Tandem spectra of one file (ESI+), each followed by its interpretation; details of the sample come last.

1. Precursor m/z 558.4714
- +++ [50-100%]: 281.2479 [C18H33O2+] 317.2691 [C18H37O4+] 541.4428
- ++ [15-50%]: 263.2375 [C18H31O+] 299.2584 [C18H35O3+] 523.4329 558.4661
- + [0-15%]: 189.1638 [C14H21+] 207.1740 [C14H23O+] 225.1845 [C14H25O2+] 245.2269 [C18H29+] 487.4182 [C32H55O3+] 505.4247 [C32H57O4+]
Best ion formula, uncertain: C32H64NO6+. Estimated probability 0.89. Observed at 104 s.

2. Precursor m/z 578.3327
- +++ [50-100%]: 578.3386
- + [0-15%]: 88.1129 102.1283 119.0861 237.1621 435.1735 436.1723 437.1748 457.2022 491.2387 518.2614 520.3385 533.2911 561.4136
Fragments with one fitting formula: 119.0861 C9H11+, 102.1283 C6H16N+, 88.1129 C5H14N+. Observed at 105 s.

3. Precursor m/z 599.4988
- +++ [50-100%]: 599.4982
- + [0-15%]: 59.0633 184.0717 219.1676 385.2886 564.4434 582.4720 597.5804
Best ion formula, uncertain: C34H67N2O6+. Another ion of the same compound would help confirm this. Observed at 105 s.

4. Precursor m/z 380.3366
- +++ [50-100%]: 195.1233 [C8H19O5+] 363.3122 [C20H43O5+]
- ++ [15-50%]: 89.0612 133.0863 380.3393 [precursor]
- + [0-15%]: 151.0960 [C6H15O4+] 177.1122
Likely 3,6,9,12-Tetraoxatetracosan-1-ol, CCCCCCCCCCCCOCCOCCOCCOCCO or a close isomer (C20H42O5, [M+NH4]+). Likely class: Organooxygen compounds. Estimated probability 0.79. Observed at 106 s.
Candidates for C20H42O5 [M+NH4]+, with the chance of each: 3,6,9,12-Tetraoxatetracosan-1-ol, CCCCCCCCCCCCOCCOCCOCCOCCO, p=79%; 2-[2-[2-[2-(3-methylundecoxy)ethoxy]ethoxy]ethoxy]ethanol, CCCCCCCCC(C)CCOCCOCCOCCOCCO, p=4%; none of these, p=17%

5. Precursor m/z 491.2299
- +++ [50-100%]: 435.1692 [C19H33O7P2+]
- ++ [15-50%]: 183.0425 229.0023 [C5H11O6P2+] 491.2310 [precursor]
- + [0-15%]: 165.0311 [C5H10O4P+] 379.1063 [C15H25O7P2+]
Best ion formula, uncertain: C23H41O7P2+. Likely class: Benzene and substituted derivatives. Estimated probability 0.59. Observed at 107 s.

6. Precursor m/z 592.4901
- +++ [50-100%]: 279.2313 [C18H31O2+] 557.4550 [C36H61O4+]
- ++ [15-50%]: 277.2172 [C18H29O2+] 437.1738 532.3366 575.4664 [C36H63O5+] 592.4915 [precursor]
- + [0-15%]: 102.1286 [C6H16N+] 435.1718 436.1723 461.3629 [C29H49O4+] 493.2361 539.4467 [C36H59O3+] 547.2726
Best ion formula, uncertain: C36H66NO5+. This scan alone may not settle the call. Estimated probability 0.72. Observed at 108 s.

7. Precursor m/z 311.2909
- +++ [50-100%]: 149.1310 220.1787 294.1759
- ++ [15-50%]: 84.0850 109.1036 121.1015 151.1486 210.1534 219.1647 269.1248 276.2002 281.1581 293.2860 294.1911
No confident match or formula. Observed at 108 s.

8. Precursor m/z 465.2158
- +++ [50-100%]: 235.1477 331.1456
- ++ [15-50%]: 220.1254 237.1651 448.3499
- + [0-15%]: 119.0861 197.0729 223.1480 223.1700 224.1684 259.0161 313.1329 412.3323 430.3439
Fragments with one fitting formula: 119.0861 C9H11+. Observed at 109 s.

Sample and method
Species: Homo sapiens
Treatment: rest
Method: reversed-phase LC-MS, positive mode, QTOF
Material: plasma
Clinical group: healthy control
Title: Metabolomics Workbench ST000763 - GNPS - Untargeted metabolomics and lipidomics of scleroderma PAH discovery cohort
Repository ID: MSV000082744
